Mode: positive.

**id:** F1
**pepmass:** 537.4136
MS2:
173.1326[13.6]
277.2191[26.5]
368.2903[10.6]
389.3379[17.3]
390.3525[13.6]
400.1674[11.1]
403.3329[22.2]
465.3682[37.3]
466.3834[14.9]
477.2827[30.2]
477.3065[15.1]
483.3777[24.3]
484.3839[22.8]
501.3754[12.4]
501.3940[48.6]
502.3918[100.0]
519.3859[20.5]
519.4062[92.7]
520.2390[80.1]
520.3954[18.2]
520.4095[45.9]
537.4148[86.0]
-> Mass differences fit H2O to 519.4062, 2 H2O to 501.3940. It comes off at 72 s.

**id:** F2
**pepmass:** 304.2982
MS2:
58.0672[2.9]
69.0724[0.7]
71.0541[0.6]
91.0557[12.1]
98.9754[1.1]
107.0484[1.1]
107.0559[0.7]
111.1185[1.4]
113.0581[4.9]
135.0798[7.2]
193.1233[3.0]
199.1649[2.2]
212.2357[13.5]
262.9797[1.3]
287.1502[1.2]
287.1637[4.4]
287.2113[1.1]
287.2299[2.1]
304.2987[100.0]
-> [M]+ of C21H38N; probably Benzododecinium, CCCCCCCCCCCC[N+](C)(C)Cc1ccccc1 or a near isomer. It comes off at 75 s.

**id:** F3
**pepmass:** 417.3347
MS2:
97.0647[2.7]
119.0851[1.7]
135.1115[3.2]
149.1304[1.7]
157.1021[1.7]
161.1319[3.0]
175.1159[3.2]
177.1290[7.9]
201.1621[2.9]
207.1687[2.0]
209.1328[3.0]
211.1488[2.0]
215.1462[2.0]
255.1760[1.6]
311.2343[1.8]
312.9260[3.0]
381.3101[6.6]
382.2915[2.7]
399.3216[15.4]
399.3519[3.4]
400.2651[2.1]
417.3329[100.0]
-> Tentative composition C27H45O3+. It comes off at 76 s.

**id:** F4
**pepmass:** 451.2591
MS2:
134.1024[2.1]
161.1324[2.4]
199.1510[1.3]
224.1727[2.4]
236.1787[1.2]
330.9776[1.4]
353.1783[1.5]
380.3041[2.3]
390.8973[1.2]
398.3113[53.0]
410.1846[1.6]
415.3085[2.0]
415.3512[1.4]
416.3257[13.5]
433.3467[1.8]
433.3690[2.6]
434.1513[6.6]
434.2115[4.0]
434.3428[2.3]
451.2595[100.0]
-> The ion is C27H40KO3+. This ion alone may not settle the call. It comes off at 76 s.

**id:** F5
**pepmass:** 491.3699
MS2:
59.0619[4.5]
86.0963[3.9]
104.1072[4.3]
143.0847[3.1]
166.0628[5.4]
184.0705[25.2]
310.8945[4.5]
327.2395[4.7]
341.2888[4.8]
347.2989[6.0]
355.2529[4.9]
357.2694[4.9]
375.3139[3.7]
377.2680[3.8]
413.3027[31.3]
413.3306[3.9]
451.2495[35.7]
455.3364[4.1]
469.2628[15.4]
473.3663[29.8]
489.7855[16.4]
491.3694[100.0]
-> By mass alone: 104.1072 C5H14NO+, 86.0963 C5H12N+, 59.0619 C2H7N2+. It comes off at 76 s.

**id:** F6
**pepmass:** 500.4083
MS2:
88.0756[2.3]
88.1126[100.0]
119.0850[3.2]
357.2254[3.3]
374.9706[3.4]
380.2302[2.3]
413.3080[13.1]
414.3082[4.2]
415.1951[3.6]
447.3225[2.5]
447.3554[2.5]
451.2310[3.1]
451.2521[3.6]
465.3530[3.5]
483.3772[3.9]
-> Candidate ion formulas, none certain: C32H54NO3+, score 0.58. Under C32H54NO3+: fragment formulas: 413.3080 C27H41O3+, 88.1126 C5H14N+. It comes off at 77 s.

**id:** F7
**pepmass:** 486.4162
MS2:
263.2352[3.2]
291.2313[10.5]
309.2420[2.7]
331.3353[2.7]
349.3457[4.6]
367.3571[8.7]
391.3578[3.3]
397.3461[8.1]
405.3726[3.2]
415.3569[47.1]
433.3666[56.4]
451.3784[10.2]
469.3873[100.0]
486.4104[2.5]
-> Candidate ion formulas, none certain: C28H56NO5+, score 0.69. The first would be C28H52O5 as [M+NH4]+. Under C28H56NO5+: main product ions: 469.3873 C28H53O5+, 451.3784 C28H51O4+, 433.3666 C28H49O3+, 415.3569 C28H47O2+, 397.3461 C28H45O+, 367.3571 C24H47O2+, 349.3457 C24H45O+. It comes off at 87 s.

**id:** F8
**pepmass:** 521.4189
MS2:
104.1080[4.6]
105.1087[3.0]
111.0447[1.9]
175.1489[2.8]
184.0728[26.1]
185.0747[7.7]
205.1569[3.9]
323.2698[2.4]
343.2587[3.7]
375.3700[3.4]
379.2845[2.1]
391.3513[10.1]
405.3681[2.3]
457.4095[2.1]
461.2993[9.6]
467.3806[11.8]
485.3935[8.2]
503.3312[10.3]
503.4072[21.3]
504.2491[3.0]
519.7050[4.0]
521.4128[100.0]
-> By mass alone: 104.1080 C5H14NO+. It comes off at 89 s.

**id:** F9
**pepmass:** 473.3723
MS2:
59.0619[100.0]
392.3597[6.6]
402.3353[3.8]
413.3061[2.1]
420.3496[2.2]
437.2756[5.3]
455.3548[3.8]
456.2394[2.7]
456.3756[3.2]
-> Candidate ion formulas, none certain: C29H49N2O3+, score 0.23. By mass alone: 59.0619 C2H7N2+. It comes off at 91 s.

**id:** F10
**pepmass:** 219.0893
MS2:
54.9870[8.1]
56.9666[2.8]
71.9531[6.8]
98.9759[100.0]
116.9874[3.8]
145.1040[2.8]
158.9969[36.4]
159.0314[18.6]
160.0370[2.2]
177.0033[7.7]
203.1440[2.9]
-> Reads as metal adduct ion. It comes off at 93 s.

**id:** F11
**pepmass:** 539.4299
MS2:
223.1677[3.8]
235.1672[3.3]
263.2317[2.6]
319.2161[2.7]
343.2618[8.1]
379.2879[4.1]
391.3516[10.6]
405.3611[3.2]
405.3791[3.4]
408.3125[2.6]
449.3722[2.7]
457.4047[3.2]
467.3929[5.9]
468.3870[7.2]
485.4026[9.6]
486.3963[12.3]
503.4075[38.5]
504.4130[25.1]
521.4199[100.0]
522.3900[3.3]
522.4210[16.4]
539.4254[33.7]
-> Ion C32H59O6+, likely [M+H]+ of C32H58O6; structure open. It comes off at 94 s.
Ranked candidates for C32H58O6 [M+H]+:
  13,20-dioxodotriacontanedioic acid, O=C(O)CCCCCCCCCCCC(=O)CCCCCCC(=O)CCCCCCCCCCCC(=O)O 11%
  something else 89%
Fragment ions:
  379.2879 C23H39O4+
  467.3929 C32H51O2+
  485.4026 C32H53O3+
  503.4075 C32H55O4+
  521.4199 C32H57O5+
  539.4254 C32H59O6+ precursor

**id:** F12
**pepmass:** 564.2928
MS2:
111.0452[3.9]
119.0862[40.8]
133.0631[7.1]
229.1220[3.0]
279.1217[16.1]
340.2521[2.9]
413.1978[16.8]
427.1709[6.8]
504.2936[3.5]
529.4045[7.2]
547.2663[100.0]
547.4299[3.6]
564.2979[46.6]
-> Tentative composition C33H42NO7+. It comes off at 95 s.
Fragment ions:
  119.0862 C9H11+
  279.1217 C15H19O5+
  413.1978 C24H29O6+
  547.2663 C33H39O7+
  564.2979 C33H42NO7+ precursor

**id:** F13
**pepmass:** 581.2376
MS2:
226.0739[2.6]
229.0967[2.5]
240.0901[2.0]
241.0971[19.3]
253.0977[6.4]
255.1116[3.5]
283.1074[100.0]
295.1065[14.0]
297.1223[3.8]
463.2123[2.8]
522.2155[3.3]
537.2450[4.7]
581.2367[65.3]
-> Tentative composition C33H33N4O6+. It comes off at 98 s.
Fragment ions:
  241.0971 C14H13N2O2+
  253.0977 C15H13N2O2+
  283.1074 C16H15N2O3+
  581.2367 C33H33N4O6+ precursor

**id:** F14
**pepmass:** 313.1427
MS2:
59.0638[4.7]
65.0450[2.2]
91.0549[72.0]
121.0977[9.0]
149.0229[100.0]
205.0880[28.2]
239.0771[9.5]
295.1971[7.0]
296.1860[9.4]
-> [M+H]+ of C19H20O4; probably Benzyl butyl phthalate, CCCCOC(=O)c1ccccc1C(=O)OCc1ccccc1 or a near isomer. Likely class: Benzene and substituted derivatives. It comes off at 98 s.
Ranked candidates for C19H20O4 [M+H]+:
  Benzyl butyl phthalate, CCCCOC(=O)c1ccccc1C(=O)OCc1ccccc1 44%
  something else 56%
Fragment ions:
  91.0549 C7H7+
  149.0229 C8H5O3+
  205.0880 C12H13O3+

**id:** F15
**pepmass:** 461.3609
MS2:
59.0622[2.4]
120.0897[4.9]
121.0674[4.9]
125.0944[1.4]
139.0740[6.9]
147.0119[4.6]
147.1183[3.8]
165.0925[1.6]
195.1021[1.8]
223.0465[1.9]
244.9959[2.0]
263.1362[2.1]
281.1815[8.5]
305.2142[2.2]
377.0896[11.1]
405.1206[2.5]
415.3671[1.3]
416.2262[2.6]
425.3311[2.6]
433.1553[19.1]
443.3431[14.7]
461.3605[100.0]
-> Tentative composition C29H49O4+. This ion alone may not settle the call. It comes off at 99 s.

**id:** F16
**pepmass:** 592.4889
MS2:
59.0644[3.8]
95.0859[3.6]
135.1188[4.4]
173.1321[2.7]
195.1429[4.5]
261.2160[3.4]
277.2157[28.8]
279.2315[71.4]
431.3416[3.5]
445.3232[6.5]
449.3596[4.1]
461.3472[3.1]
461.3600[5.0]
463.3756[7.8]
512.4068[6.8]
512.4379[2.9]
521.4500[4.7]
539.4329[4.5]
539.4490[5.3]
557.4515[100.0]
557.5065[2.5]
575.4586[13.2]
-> Ion C36H66NO5+, likely [M+NH4]+ of C36H62O5; structure open. It comes off at 102 s.

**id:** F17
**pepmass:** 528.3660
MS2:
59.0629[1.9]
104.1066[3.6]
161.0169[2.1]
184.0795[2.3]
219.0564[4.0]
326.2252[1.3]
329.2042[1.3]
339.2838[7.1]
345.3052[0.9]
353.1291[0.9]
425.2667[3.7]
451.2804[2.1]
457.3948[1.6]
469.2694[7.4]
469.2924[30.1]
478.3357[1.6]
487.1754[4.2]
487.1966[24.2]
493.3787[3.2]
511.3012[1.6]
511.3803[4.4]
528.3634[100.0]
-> Mass differences fit C3H9N to 469.2924. By mass alone: 104.1066 C5H14NO+. It comes off at 111 s.

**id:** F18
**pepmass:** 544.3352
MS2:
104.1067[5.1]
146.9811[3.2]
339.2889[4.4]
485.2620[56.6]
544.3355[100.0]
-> A weak lead: LPC 18:1, C26H52NO7P, [M+Na]+. This ion alone may not settle the call. It comes off at 112 s.
Fragment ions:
  104.1067 C5H14NO+
  146.9811 C2H5NaO4P+
  485.2620 C23H43NaO7P+
  544.3355 C26H52NNaO7P+ precursor

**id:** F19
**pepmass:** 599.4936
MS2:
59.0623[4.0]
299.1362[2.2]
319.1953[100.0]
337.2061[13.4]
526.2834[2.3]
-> Tentative composition C34H67N2O6+. This ion alone may not settle the call. It comes off at 112 s.

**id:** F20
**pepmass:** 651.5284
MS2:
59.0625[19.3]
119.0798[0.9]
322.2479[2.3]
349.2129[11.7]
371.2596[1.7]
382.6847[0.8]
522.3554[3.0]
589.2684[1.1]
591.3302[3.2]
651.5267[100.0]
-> The ion is C38H71N2O6+. This ion alone may not settle the call. It comes off at 113 s.

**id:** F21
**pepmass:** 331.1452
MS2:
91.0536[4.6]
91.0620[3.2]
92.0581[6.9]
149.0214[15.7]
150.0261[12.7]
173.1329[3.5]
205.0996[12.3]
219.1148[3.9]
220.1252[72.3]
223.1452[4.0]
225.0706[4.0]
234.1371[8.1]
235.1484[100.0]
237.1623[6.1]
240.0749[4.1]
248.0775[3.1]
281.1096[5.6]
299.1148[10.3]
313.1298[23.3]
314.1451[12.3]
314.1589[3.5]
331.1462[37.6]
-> Candidate ion formulas, none certain: C18H23N2O2S+, score 0.18. It comes off at 114 s.

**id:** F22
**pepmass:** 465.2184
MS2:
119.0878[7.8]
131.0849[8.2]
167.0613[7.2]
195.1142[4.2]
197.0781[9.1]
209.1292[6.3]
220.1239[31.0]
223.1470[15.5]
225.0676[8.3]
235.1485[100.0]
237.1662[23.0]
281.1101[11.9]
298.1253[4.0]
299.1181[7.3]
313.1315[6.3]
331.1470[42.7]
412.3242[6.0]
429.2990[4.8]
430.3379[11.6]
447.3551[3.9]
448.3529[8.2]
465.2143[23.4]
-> Candidate ion formulas, none certain: C27H33N2O3S+, score 0.09. It comes off at 114 s.

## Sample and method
Sample origin: Homo sapiens
Sample: clinical group: Coats disease
Study: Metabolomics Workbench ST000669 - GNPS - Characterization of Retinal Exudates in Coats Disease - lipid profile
